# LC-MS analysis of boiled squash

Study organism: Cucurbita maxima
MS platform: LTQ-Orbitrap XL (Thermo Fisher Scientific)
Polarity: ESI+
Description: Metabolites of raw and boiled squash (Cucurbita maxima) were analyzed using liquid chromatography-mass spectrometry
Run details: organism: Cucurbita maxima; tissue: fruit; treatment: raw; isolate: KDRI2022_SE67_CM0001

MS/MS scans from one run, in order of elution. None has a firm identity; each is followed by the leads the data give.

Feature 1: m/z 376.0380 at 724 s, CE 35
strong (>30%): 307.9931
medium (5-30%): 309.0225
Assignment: Ion formula probably C15H17Cl3N3O2+. Some main peaks are unassigned, so the spectrum may be mixed.

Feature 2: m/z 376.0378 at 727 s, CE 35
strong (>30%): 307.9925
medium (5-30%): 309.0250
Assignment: Ion formula probably C15H17Cl3N3O2+. Some main peaks are unassigned, so the spectrum may be mixed.

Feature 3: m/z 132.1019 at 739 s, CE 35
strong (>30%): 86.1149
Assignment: The ion is C6H14NO2+. A better scan would help confirm this. Some main peaks are unassigned, so the spectrum may be mixed.

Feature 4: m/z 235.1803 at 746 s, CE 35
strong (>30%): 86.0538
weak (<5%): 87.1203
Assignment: Ion formula probably C14H23N2O+. Some main peaks are unassigned, so the spectrum may be mixed.

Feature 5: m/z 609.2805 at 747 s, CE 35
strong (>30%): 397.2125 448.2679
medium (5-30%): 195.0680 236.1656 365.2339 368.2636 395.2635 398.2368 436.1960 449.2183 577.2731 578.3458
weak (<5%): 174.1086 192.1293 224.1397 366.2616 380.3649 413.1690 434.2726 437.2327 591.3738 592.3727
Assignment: Tentatively Reserpine, COC(=O)C1C2CC3c4[nH]c5cc(OC)ccc5c4CCN3CC2CC(OC(=O)c2cc(OC)c(OC)c(OC)c2)C1OC (C33H40N2O9, [M+H]+).
Chance of each structure for C33H40N2O9 [M+H]+: 0.56 Reserpine, COC(=O)C1C2CC3c4[nH]c5cc(OC)ccc5c4CCN3CC2CC(OC(=O)c2cc(OC)c(OC)c(OC)c2)C1OC; 0.20 Methoserpidine, COC(=O)C1C2CC3c4[nH]c5ccc(OC)cc5c4CCN3CC2CC(OC(=O)c2cc(OC)c(OC)c(OC)c2)C1OC; 0.24 none of these
Assigned peaks: m/z 436.1960 C22H30NO8+; m/z 365.2339 C21H33O5+; m/z 236.1656 C14H22NO2+

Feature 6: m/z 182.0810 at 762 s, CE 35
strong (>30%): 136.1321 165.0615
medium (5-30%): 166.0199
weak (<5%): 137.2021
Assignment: The ion is C9H12NO3+. A better scan would help confirm this. Some main peaks are unassigned, so the spectrum may be mixed.

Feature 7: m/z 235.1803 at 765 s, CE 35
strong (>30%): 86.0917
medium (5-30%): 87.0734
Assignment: Ion formula probably C14H23N2O+. Some main peaks are unassigned, so the spectrum may be mixed.

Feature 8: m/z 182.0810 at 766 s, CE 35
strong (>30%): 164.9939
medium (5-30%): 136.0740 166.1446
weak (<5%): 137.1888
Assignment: The ion is C9H12NO3+. A better scan would help confirm this. Some main peaks are unassigned, so the spectrum may be mixed.

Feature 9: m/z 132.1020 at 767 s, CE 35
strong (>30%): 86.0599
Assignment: Ion formula probably C6H14NO2+.
Assigned peaks: m/z 86.0599 C4H8NO+

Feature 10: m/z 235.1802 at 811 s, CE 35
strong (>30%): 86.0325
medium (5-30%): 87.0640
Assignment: Ion formula probably C14H23N2O+. Some main peaks are unassigned, so the spectrum may be mixed.

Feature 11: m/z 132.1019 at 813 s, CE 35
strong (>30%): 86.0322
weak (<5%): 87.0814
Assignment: The ion is C6H14NO2+. Some main peaks are unassigned, so the spectrum may be mixed.

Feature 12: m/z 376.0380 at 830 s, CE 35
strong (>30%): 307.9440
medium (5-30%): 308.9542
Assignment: The ion is C15H17Cl3N3O2+. A better scan would help confirm this. Some main peaks are unassigned, so the spectrum may be mixed.

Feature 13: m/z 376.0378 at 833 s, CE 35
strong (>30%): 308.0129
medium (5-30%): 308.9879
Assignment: Tentatively Prochloraz, CCCN(CCOc1c(Cl)cc(Cl)cc1Cl)C(=O)n1ccnc1 (C15H16Cl3N3O2, [M+H]+). Class: Phenol ethers. A better scan would help confirm this.
Chance of each structure for C15H16Cl3N3O2 [M+H]+: 0.69 Prochloraz, CCCN(CCOc1c(Cl)cc(Cl)cc1Cl)C(=O)n1ccnc1; 0.31 none of these
Assigned peaks: m/z 308.0129 C11H13Cl3N3O+

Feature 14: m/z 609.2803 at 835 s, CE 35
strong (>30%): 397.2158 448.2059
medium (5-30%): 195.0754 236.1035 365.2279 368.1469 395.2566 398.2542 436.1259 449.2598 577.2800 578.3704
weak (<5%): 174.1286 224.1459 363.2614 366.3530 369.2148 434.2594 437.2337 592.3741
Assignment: Tentatively Reserpine, COC(=O)C1C2CC3c4[nH]c5cc(OC)ccc5c4CCN3CC2CC(OC(=O)c2cc(OC)c(OC)c(OC)c2)C1OC (C33H40N2O9, [M+H]+).
Chance of each structure for C33H40N2O9 [M+H]+: 0.56 Reserpine, COC(=O)C1C2CC3c4[nH]c5cc(OC)ccc5c4CCN3CC2CC(OC(=O)c2cc(OC)c(OC)c(OC)c2)C1OC; 0.44 none of these
Assigned peaks: m/z 449.2598 C31H33N2O+; m/z 195.0754 C9H11N2O3+

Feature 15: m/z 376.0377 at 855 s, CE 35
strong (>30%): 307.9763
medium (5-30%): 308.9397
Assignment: Likely Prochloraz, CCCN(CCOc1c(Cl)cc(Cl)cc1Cl)C(=O)n1ccnc1 (C15H16Cl3N3O2, [M+H]+). A better scan would help confirm this.
Chance of each structure for C15H16Cl3N3O2 [M+H]+: 0.83 Prochloraz, CCCN(CCOc1c(Cl)cc(Cl)cc1Cl)C(=O)n1ccnc1; 0.17 none of these
Assigned peaks: m/z 307.9763 C10H9Cl3N3O2+
